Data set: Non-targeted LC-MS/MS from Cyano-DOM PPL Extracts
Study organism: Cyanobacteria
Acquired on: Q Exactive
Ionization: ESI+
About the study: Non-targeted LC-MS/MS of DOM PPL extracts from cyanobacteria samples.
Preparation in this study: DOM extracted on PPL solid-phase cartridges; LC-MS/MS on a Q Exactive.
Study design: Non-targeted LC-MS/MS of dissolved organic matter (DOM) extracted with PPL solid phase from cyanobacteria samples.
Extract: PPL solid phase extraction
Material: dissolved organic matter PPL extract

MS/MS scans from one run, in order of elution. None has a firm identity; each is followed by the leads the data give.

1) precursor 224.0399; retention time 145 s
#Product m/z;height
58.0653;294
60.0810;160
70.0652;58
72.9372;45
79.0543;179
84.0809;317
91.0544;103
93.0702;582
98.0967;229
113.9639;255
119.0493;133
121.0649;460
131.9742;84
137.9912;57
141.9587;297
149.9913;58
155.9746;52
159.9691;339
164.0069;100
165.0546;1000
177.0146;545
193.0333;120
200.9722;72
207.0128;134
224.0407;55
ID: Precursor loses NH3 to 207.0128. Formula: undetermined. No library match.

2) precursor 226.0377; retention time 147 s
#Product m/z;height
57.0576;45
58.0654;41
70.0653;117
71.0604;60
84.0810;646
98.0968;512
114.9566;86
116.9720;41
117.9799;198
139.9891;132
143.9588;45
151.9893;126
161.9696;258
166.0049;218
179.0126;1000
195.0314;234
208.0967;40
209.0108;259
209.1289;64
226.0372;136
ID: Precursor loses NH3 to 209.0108. Low-mass fragments fit 84.0810 C5H10N+, 71.0604 C3H7N2+, 70.0653 C4H8N+. Often a marker: 84.0810 (lysine or pipecolate immonium); isomers are possible. Formula: undetermined. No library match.

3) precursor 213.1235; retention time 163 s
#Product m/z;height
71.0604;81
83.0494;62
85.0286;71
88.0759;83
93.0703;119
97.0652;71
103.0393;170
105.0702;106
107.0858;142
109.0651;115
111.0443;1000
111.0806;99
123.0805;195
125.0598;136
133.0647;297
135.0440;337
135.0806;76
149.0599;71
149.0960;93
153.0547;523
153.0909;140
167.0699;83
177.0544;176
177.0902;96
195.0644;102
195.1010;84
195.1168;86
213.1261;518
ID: Low-mass fragments fit 153.0547 C8H9O3+, 149.0960 C10H13O+, 135.0806 C9H11O+, 125.0598 C7H9O2+, 123.0805 C8H11O+, 111.0806 C7H11O+, 111.0443 C6H7O2+, 109.0651 C7H9O+, 107.0858 C8H11+, 105.0702 C8H9+, 103.0393 C4H7O3+, 97.0652 C6H9O+, 93.0703 C7H9+, 88.0759 C4H10NO+, 85.0286 C4H5O2+, 83.0494 C5H7O+, 71.0604 C3H7N2+. Formula: undetermined. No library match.

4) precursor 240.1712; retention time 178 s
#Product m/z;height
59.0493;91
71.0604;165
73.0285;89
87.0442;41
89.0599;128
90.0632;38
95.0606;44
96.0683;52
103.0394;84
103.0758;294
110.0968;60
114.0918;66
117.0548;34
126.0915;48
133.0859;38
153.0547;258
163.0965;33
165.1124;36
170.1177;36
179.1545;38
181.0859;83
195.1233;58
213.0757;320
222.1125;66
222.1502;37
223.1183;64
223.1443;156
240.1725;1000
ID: Precursor loses NH3 to 223.1443. Low-mass fragments fit 170.1177 C9H16NO2+, 126.0915 C7H12NO+, 114.0918 C6H12NO+, 110.0968 C7H12N+, 103.0758 C5H11O2+, 95.0606 C5H7N2+, 89.0599 C4H9O2+, 87.0442 C4H7O2+, 73.0285 C3H5O2+, 71.0604 C3H7N2+, 59.0493 C3H7O+. Often a marker: 89.0599 (polyethylene glycol unit); isomers are possible. Formula: undetermined. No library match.

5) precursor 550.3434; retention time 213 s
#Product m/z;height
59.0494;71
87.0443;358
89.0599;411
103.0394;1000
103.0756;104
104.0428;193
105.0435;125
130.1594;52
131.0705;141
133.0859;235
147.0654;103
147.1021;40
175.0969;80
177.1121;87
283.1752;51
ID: C23H52NO13+; most likely C23H48O13 as [M+NH4]+. No structure assigned.
Annotated peaks: 283.1752 C12H27O7+ | 177.1121 C8H17O4+ | 175.0969 C8H15O4+ | 147.1021 C7H15O3+ | 147.0654 C6H11O4+ | 133.0859 C6H13O3+ | 131.0705 C6H11O3+ | 103.0756 C5H11O2+ | 103.0394 C4H7O3+ | 89.0599 C4H9O2+ | 87.0443 C4H7O2+ | 59.0494 C3H7O+

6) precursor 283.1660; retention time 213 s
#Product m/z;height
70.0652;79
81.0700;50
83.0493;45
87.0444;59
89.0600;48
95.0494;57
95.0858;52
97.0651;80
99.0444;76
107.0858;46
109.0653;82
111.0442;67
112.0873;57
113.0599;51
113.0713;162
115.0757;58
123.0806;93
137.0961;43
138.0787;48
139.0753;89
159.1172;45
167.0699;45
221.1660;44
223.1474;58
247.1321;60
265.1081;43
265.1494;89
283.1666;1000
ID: Low-mass fragments fit 159.1172 C12H15+, 137.0961 C9H13O+, 123.0806 C8H11O+, 115.0757 C6H11O2+, 113.0713 C5H9N2O+, 113.0599 C6H9O2+, 112.0873 C5H10N3+, 111.0442 C6H7O2+, 109.0653 C7H9O+, 107.0858 C8H11+, 99.0444 C5H7O2+, 97.0651 C6H9O+, 95.0858 C7H11+, 95.0494 C6H7O+, 89.0600 C4H9O2+, 87.0444 C4H7O2+, 83.0493 C5H7O+, 81.0700 C6H9+, 70.0652 C4H8N+. Often a marker: 89.0600 (polyethylene glycol unit), 70.0652 (proline immonium); isomers are possible. Formula: undetermined. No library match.

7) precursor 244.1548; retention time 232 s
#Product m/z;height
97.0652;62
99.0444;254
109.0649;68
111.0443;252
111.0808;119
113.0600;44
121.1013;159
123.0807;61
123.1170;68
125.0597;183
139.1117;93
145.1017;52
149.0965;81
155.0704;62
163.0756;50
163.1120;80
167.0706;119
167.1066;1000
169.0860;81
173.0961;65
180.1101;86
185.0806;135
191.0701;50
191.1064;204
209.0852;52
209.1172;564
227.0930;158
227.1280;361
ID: Composition C12H22NO4+; not identified further. This scan alone may not settle the call.
Annotated peaks: 227.1280 C12H19O4+ (loss of NH3) | 209.1172 C12H17O3+ (loss of H2O + NH3) | 191.1064 C12H15O2+ (loss of 2 H2O + NH3) | 185.0806 C9H13O4+ (loss of C3H9N) | 173.0961 C12H13O+ (loss of H9NO3) | 169.0860 C9H13O3+ (loss of C3H9NO) | 167.1066 C10H15O2+ (loss of C2H7NO2) | 167.0706 C9H11O3+ (loss of C3H11NO) | 163.1120 C11H15O+ (loss of CH7NO3) | 163.0756 C10H11O2+ (loss of C2H11NO2) | 155.0704 C8H11O3+ (loss of C4H11NO) | 149.0965 C10H13O+ (loss of C2H9NO3) | 145.1017 C11H13+ (loss of CH9NO4) | 139.1117 C9H15O+ | 125.0597 C7H9O2+ | 123.1170 C9H15+ | 123.0807 C8H11O+ | 121.1013 C9H13+ | 113.0600 C6H9O2+ | 111.0808 C7H11O+ | 111.0443 C6H7O2+ | 109.0649 C7H9O+ | 99.0444 C5H7O2+ | 97.0652 C6H9O+

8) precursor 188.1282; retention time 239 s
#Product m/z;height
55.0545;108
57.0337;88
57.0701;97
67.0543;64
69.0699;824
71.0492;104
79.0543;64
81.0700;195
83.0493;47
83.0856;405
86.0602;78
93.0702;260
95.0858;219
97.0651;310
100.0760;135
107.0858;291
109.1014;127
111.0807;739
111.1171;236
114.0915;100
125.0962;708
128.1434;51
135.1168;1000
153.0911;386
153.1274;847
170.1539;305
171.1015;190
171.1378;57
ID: Composition C9H18NO3+; not identified further.
Annotated peaks: 171.1015 C9H15O3+ (loss of NH3) | 153.0911 C9H13O2+ (loss of H2O + NH3) | 125.0962 C8H13O+ (loss of CH5NO2) | 111.1171 C8H15+ (loss of CH3NO3) | 111.0807 C7H11O+ (loss of C2H7NO2) | 109.1014 C8H13+ (loss of CH5NO3) | 107.0858 C8H11+ (loss of CH7NO3) | 97.0651 C6H9O+ (loss of C3H9NO2) | 95.0858 C7H11+ (loss of C2H7NO3) | 93.0702 C7H9+ (loss of C2H9NO3) | 83.0856 C6H11+ | 83.0493 C5H7O+ | 81.0700 C6H9+ | 79.0543 C6H7+ | 71.0492 C4H7O+ | 69.0699 C5H9+ | 67.0543 C5H7+ | 57.0701 C4H9+ | 57.0337 C3H5O+ | 55.0545 C4H7+

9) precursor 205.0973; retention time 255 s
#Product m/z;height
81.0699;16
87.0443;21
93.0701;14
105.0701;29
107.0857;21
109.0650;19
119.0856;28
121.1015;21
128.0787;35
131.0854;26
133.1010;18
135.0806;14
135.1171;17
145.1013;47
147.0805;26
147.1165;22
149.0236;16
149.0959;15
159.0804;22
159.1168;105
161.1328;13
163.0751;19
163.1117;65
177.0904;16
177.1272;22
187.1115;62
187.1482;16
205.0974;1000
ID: C11H13N2O2+; most likely C11H12N2O2 as [M+H]+. No structure assigned.

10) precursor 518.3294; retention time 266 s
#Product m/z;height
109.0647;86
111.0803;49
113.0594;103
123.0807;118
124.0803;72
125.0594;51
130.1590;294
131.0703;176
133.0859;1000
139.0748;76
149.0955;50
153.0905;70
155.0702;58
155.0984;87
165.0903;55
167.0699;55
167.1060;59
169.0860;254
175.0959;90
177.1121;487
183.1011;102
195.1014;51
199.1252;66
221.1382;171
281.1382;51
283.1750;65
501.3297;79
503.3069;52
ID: Low-mass fragments fit 155.0702 C8H11O3+, 133.0859 C6H13O3+, 131.0703 C6H11O3+, 130.1590 C8H20N+, 123.0807 C8H11O+, 109.0647 C7H9O+. Often a marker: 133.0859 (polyethylene glycol unit); isomers are possible. Formula: undetermined. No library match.

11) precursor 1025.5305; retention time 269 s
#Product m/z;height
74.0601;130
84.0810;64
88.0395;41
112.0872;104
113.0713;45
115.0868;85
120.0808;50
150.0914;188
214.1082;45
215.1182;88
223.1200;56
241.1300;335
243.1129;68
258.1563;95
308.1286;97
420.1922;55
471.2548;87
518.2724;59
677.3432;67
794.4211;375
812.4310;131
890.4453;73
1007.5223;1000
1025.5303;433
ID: Low-mass fragments fit 150.0914 C9H12NO+, 120.0808 C8H10N+, 115.0868 C5H11N2O+, 112.0872 C5H10N3+, 84.0810 C5H10N+, 74.0601 C3H8NO+. Formula: undetermined. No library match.

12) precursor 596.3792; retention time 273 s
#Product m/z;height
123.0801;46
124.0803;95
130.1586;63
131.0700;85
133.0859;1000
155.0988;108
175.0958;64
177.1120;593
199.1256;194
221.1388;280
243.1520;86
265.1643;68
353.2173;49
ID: Low-mass fragments fit 133.0859 C6H13O3+, 130.1586 C8H20N+. Often a marker: 133.0859 (polyethylene glycol unit); isomers are possible. Formula: undetermined. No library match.

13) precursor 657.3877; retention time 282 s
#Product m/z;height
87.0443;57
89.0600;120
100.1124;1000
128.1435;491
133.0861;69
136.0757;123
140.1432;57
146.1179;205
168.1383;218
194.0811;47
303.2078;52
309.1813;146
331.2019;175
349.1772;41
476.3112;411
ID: Low-mass fragments fit 168.1383 C10H18NO+, 146.1179 C7H16NO2+, 140.1432 C9H18N+, 136.0757 C8H10NO+, 133.0861 C6H13O3+, 128.1435 C8H18N+, 100.1124 C6H14N+, 89.0600 C4H9O2+, 87.0443 C4H7O2+. Candidate ion formulas, none certain: C35H53N4O8+ (100% of fragment height). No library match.

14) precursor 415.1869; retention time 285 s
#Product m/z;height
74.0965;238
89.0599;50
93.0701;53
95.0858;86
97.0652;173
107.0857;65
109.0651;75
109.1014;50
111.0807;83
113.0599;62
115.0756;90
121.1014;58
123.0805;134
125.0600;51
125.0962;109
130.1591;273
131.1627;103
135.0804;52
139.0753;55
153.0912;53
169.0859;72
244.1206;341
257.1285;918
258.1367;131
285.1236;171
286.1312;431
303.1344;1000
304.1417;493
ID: Candidate ion formulas, none certain: C22H27N2O6+ (96% of fragment height). The first would be C22H26N2O6 as [M+H]+. Assuming C22H27N2O6+: fragment formulas: 303.1344 C16H19N2O4+, 285.1236 C16H17N2O3+, 257.1285 C15H17N2O2+, 169.0859 C9H13O3+, 153.0912 C9H13O2+, 139.0753 C8H11O2+, 135.0804 C9H11O+, 130.1591 C8H20N+, 125.0962 C8H13O+, 125.0600 C7H9O2+, 123.0805 C8H11O+, 121.1014 C9H13+, 115.0756 C6H11O2+, 113.0599 C6H9O2+, 111.0807 C7H11O+, 109.1014 C8H13+, 109.0651 C7H9O+, 107.0857 C8H11+, 97.0652 C6H9O+, 95.0858 C7H11+, 93.0701 C7H9+, 74.0965 C4H12N+. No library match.

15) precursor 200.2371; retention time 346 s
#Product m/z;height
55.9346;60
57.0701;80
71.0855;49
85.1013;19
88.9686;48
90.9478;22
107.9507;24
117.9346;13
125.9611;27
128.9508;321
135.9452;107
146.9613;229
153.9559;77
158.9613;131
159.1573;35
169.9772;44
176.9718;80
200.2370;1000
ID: Ion formula probably C13H30N+. This spectrum alone may not be enough to confirm it.

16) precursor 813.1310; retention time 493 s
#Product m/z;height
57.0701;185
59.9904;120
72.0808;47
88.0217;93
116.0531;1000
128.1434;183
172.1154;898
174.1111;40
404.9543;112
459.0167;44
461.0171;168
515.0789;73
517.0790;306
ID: Low-mass fragments fit 128.1434 C8H18N+, 57.0701 C4H9+. Formula: undetermined. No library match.

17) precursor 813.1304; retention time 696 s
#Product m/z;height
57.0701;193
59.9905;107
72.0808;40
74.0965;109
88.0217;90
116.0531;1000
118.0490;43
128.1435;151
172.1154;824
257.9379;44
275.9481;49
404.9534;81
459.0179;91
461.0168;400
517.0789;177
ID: Low-mass fragments fit 128.1435 C8H18N+, 74.0965 C4H12N+, 57.0701 C4H9+. Formula: undetermined. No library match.
